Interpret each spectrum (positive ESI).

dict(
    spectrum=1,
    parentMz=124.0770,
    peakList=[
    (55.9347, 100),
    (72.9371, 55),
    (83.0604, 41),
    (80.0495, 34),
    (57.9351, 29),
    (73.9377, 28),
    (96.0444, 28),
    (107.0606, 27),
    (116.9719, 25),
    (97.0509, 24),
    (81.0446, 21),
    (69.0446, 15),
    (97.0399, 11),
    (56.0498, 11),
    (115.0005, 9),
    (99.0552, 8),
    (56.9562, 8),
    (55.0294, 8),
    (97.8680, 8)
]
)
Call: Best ion formula, uncertain: C7H10NO+. This scan alone may not settle the call. Elutes at 1.0 min.

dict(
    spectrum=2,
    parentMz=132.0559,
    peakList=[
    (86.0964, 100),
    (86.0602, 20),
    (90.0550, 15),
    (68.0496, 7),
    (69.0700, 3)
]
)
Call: Low-mass fragments fit 68.0496 C4H6N+. Elutes at 1.0 min.

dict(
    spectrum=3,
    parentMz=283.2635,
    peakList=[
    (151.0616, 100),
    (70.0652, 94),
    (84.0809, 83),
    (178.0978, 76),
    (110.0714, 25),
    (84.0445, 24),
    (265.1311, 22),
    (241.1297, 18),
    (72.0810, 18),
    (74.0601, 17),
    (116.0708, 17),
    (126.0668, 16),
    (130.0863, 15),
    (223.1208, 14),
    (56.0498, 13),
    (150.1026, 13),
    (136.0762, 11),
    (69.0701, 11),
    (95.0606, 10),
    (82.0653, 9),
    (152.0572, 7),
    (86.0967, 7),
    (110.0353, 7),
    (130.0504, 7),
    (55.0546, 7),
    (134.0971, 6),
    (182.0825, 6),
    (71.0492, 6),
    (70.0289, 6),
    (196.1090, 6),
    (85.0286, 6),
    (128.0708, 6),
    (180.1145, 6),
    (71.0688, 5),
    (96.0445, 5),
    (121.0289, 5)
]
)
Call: Low-mass fragments fit 85.0286 C4H5O2+, 82.0653 C5H8N+, 74.0601 C3H8NO+, 72.0810 C4H10N+, 70.0652 C4H8N+, 70.0289 C3H4NO+, 69.0701 C5H9+, 56.0498 C3H6N+, 55.0546 C4H7+. Elutes at 1.0 min.

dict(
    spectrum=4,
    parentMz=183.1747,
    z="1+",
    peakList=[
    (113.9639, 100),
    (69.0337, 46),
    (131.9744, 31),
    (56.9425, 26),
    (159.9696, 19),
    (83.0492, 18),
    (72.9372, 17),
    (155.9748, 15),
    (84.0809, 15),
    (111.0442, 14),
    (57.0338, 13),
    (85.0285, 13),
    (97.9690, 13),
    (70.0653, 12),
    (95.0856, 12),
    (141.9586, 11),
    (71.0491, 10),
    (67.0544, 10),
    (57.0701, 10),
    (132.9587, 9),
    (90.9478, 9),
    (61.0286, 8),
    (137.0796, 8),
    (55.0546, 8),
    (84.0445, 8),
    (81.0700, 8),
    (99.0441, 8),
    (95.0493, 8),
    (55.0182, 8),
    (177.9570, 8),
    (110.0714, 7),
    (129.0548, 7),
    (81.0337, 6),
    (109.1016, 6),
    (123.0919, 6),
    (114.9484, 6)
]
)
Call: Low-mass fragments fit 109.1016 C8H13+, 95.0856 C7H11+, 81.0700 C6H9+, 67.0544 C5H7+, 57.0701 C4H9+, 57.0338 C3H5O+, 55.0546 C4H7+, 55.0182 C3H3O+. Elutes at 1.0 min.

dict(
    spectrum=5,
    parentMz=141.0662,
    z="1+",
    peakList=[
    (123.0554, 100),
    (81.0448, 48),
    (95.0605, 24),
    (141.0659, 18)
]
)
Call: Tentatively imidazole propionate, O=C(O)CCc1c[nH]cn1 (C6H8N2O2, [M+H]+). Elutes at 1.1 min.
Assigned peaks: 81.0448: C4H5N2+ loss of C2H4O2; 95.0605: C5H7N2+ loss of CH2O2; 123.0554: C6H7N2O+ loss of H2O; 141.0659: C6H9N2O2+ precursor
Ranked candidates for C6H8N2O2 [M+H]+: imidazole propionate, O=C(O)CCc1c[nH]cn1 (53%); 2-(1,2-dihydropyrazin-2-yl)acetic acid, O=C(O)CC1C=NC=CN1 (5%); not listed (42%)

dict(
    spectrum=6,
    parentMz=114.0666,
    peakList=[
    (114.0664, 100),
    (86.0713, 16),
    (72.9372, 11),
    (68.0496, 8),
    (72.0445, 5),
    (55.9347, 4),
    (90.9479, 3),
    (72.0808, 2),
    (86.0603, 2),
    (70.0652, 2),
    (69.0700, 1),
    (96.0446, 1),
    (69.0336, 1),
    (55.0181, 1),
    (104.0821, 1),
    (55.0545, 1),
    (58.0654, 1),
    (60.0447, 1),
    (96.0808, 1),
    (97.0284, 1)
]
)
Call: Best ion formula, uncertain: C4H8N3O+. Elutes at 1.1 min.

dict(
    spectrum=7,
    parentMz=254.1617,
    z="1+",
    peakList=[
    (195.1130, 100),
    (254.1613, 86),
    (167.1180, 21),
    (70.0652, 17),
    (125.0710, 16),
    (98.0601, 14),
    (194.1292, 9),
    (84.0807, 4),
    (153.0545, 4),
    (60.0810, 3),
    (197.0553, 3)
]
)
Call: Tentatively Verpacamide A, NC(N)=NCCCC1NC(=O)C2CCCN2C1=O or a related isomer (C11H19N5O2, [M+H]+). Class: Carboxylic acids and derivatives. Elutes at 1.1 min.
Assigned peaks: 70.0652: C4H8N+; 98.0601: C5H8NO+; 125.0710: C6H9N2O+; 167.1180: C9H15N2O+ loss of C2H5N3O; 194.1292: C10H16N3O+ loss of CH4N2O; 195.1130: C10H15N2O2+ loss of CH5N3; 254.1613: C11H20N5O2+ precursor
Ranked candidates for C11H19N5O2 [M+H]+: Verpacamide A, NC(N)=NCCCC1NC(=O)C2CCCN2C1=O (58%); not listed (42%)

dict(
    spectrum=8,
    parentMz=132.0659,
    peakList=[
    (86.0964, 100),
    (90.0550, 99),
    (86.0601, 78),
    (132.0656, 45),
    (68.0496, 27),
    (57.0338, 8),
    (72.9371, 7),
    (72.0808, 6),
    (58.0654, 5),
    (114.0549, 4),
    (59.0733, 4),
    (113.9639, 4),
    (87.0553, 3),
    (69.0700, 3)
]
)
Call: Ion C5H10NO3+, likely [M+H]+ of C5H9NO3; structure open. Elutes at 1.1 min.
Assigned peaks: 57.0338: C3H5O+ loss of C2H5NO2; 58.0654: C3H8N+ loss of C2H2O3; 68.0496: C4H6N+ loss of CH2O2 + H2O; 86.0601: C4H8NO+ loss of CH2O2; 90.0550: C3H8NO2+ loss of C2H2O; 132.0656: C5H10NO3+ precursor
Ranked candidates for C5H9NO3 [M+H]+: N-acetylalanine, CC(=O)NC(C)C(=O)O (47%); N-Acetyl-beta-alanine, CC(=O)NCCC(=O)O (3%); not listed (50%)

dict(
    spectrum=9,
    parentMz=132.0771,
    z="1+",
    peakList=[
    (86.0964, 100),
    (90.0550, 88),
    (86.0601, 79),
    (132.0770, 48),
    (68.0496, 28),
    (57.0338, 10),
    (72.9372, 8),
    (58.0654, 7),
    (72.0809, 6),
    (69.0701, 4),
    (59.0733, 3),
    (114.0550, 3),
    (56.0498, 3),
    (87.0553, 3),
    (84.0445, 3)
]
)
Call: The ion is C4H10N3O2+. Elutes at 1.1 min.

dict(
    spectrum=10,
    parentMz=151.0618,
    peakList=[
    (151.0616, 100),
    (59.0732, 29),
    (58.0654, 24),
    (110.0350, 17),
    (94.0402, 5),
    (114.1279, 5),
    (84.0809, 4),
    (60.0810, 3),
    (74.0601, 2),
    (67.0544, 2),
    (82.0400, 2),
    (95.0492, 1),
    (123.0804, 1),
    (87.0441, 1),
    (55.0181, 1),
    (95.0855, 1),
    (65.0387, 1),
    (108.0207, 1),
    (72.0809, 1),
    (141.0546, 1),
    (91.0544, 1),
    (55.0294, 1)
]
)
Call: The ion is C6H7N4O+. Elutes at 1.1 min.

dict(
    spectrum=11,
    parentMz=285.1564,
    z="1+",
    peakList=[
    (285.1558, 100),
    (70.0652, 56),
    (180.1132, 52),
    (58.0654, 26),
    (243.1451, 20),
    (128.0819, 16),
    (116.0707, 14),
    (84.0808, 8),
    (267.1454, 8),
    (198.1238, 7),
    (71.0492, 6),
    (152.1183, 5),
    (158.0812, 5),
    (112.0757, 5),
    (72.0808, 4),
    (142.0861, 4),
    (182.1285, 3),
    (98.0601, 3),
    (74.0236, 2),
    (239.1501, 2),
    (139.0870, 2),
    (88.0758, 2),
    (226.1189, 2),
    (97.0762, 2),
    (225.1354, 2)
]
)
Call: Ion C12H21N4O4+, likely [M+H]+ of C12H20N4O4; structure open. Class: Carboxylic acids and derivatives. Elutes at 1.2 min.
Assigned peaks: 58.0654: C3H8N+; 70.0652: C4H8N+; 71.0492: C4H7O+; 72.0808: C4H10N+; 74.0236: C2H4NO2+; 84.0808: C5H10N+; 98.0601: C5H8NO+; 112.0757: C6H10NO+; 116.0707: C5H10NO2+; 128.0819: C5H10N3O+; 139.0870: C7H11N2O+; 142.0861: C7H12NO2+; 152.1183: C8H14N3+; 158.0812: C7H12NO3+; 180.1132: C9H14N3O+; 182.1285: C9H16N3O+; 198.1238: C9H16N3O2+ loss of C3H5NO2; 239.1501: C11H19N4O2+ loss of CH2O2; 243.1451: C10H19N4O3+ loss of C2H2O; 267.1454: C12H19N4O3+ loss of H2O; 285.1558: C12H21N4O4+ precursor
Ranked candidates for C12H20N4O4 [M+H]+: CC(=O)NC(CCCN=C1NC(=O)C(C)N1C)C(=O)O (in silico) (13%); not listed (87%)

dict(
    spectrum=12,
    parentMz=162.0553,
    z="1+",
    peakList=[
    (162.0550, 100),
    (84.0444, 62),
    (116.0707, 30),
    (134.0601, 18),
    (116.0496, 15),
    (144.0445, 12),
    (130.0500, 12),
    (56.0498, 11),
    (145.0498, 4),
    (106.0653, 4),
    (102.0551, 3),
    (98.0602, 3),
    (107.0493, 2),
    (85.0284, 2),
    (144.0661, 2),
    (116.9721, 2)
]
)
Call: Ion C9H8NO2+, likely [M+H]+ of C9H7NO2; structure open. Elutes at 1.2 min.

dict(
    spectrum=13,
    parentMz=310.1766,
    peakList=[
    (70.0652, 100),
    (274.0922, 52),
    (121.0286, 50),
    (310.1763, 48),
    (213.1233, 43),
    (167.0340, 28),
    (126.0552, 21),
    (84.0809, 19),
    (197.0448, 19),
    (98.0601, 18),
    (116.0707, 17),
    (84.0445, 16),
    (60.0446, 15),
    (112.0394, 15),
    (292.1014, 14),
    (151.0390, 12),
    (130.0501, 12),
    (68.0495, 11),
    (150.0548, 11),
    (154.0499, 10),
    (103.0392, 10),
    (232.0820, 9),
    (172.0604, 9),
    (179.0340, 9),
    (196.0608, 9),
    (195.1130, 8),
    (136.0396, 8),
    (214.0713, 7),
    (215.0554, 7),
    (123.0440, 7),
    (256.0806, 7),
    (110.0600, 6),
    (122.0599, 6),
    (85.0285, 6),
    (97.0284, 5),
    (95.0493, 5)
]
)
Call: [M+H]+ of C15H23N3O4; probably Pro-Pro-Pro, O=C(O)C1CCCN1C(=O)C1CCCN1C(=O)C1CCCN1 or a near isomer. Elutes at 1.2 min.
Assigned peaks: 60.0446: C2H6NO+; 68.0495: C4H6N+; 70.0652: C4H8N+; 84.0445: C4H6NO+; 84.0809: C5H10N+; 85.0285: C4H5O2+; 95.0493: C6H7O+; 97.0284: C5H5O2+; 98.0601: C5H8NO+; 103.0392: C4H7O3+; 110.0600: C6H8NO+; 112.0394: C5H6NO2+; 116.0707: C5H10NO2+; 121.0286: C7H5O2+; 122.0599: C7H8NO+; 123.0440: C7H7O2+; 126.0552: C6H8NO2+; 130.0501: C5H8NO3+; 136.0396: C7H6NO2+; 150.0548: C8H8NO2+; 151.0390: C8H7O3+; 154.0499: C7H8NO3+; 167.0340: C8H7O4+; 172.0604: C7H10NO4+; 179.0340: C9H7O4+; 195.1130: C10H15N2O2+; 196.0608: C9H10NO4+; 197.0448: C7H7N3O4+•; 213.1233: C10H17N2O3+ loss of C5H7NO; 310.1763: C15H24N3O4+ precursor
Ranked candidates for C15H23N3O4 [M+H]+: Pro-Pro-Pro, O=C(O)C1CCCN1C(=O)C1CCCN1C(=O)C1CCCN1 (73%); not listed (27%)

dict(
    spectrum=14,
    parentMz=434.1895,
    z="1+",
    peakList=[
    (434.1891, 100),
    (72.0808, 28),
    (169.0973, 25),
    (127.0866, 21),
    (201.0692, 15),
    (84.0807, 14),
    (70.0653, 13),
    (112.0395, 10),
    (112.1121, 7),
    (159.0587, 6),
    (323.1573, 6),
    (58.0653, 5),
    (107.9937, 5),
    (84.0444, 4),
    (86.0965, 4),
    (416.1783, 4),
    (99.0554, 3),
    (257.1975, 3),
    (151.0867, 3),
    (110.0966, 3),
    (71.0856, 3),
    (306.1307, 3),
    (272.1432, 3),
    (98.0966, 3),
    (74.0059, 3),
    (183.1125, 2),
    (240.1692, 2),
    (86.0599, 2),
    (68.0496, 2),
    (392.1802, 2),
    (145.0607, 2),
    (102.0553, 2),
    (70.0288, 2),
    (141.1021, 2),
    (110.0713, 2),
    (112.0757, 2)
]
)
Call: Best ion formula, uncertain: C17H32N5O4S2+. Elutes at 1.2 min.
Assigned peaks: 58.0653: C3H8N+; 68.0496: C4H6N+; 70.0288: C3H4NO+; 70.0653: C4H8N+; 71.0856: C5H11+; 72.0808: C4H10N+; 74.0059: C2H4NS+; 84.0444: C4H6NO+; 84.0807: C5H10N+; 86.0599: C4H8NO+; 86.0965: C5H12N+; 98.0966: C6H12N+; 99.0554: C4H7N2O+; 102.0553: C4H8NO2+; 107.9937: C2H6NS2+; 110.0713: C5H8N3+; 110.0966: C7H12N+; 112.0395: C5H6NO2+; 112.0757: C6H10NO+; 112.1121: C7H14N+; 127.0866: C6H11N2O+; 141.1021: C7H13N2O+; 145.0607: C5H9N2O3+; 151.0867: C8H11N2O+; 159.0587: C6H11N2OS+; 169.0973: C8H13N2O2+; 183.1125: C9H15N2O2+; 240.1692: C7H22N5O4+; 257.1975: C12H25N4O2+; 272.1432: C12H22N3O2S+; 306.1307: C12H24N3O2S2+; 323.1573: C12H27N4O2S2+; 392.1802: C15H30N5O3S2+ loss of C2H2O; 416.1783: C17H30N5O3S2+ loss of H2O; 434.1891: C17H32N5O4S2+ precursor

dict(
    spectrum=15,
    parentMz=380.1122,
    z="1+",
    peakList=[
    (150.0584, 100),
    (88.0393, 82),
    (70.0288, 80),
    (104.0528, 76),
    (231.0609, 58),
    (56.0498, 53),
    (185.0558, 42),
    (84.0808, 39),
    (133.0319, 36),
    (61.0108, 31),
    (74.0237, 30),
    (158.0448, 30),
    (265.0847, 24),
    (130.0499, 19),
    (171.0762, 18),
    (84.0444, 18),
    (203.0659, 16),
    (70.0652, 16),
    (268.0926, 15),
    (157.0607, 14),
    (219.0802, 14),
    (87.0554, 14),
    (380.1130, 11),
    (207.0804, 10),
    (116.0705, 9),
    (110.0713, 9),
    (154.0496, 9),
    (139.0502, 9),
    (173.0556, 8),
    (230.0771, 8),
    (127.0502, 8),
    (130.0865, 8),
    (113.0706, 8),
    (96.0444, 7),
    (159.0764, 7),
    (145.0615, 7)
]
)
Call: Tentatively Met-Asp-Asp, CSCCC(N)C(=O)NC(CC(=O)O)C(=O)NC(CC(=O)O)C(=O)O or a related isomer (C13H21N3O8S, [M+H]+). Elutes at 1.2 min.
Assigned peaks: 56.0498: C3H6N+; 61.0108: C2H5S+; 70.0288: C3H4NO+; 70.0652: C4H8N+; 74.0237: C2H4NO2+; 84.0444: C4H6NO+; 84.0808: C5H10N+; 87.0554: C3H7N2O+; 88.0393: C3H6NO2+; 96.0444: C5H6NO+; 104.0528: C4H10NS+; 110.0713: C5H8N3+; 113.0706: C5H9N2O+; 116.0705: C5H10NO2+; 127.0502: C5H7N2O2+; 130.0499: C5H8NO3+; 130.0865: C6H12NO2+; 133.0319: C5H9O2S+; 139.0502: C6H7N2O2+; 145.0615: C5H9N2O3+; 150.0584: C5H12NO2S+; 154.0496: C7H8NO3+; 157.0607: C6H9N2O3+; 158.0448: C6H8NO4+; 159.0764: C6H11N2O3+; 171.0762: C7H11N2O3+; 173.0556: C6H9N2O4+; 185.0558: C7H9N2O4+; 207.0804: C7H15N2O3S+; 219.0802: C8H15N2O3S+; 268.0926: C11H14N3O5+; 380.1130: C13H22N3O8S+ precursor

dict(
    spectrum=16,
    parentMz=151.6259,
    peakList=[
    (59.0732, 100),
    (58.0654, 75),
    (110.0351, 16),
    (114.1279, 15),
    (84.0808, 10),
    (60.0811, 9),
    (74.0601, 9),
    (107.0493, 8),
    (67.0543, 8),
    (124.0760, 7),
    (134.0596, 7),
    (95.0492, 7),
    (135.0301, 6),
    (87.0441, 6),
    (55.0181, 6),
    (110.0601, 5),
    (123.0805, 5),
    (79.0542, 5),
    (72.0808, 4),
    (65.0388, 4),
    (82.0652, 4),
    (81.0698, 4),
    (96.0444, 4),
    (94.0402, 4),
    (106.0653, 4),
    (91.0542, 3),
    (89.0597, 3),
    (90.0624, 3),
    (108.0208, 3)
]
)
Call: No confident match or formula. Elutes at 1.2 min.

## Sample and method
Sample origin: Mus musculus
Mass spectrometer: Q Exactive
Study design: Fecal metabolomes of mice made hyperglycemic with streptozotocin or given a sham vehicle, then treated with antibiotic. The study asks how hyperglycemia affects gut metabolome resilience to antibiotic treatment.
Method: Q Exactive
Material: feces
Strain: C57BL/6J
Data set: Hyperglycemic Gut Antibiotic Resilience
Tags: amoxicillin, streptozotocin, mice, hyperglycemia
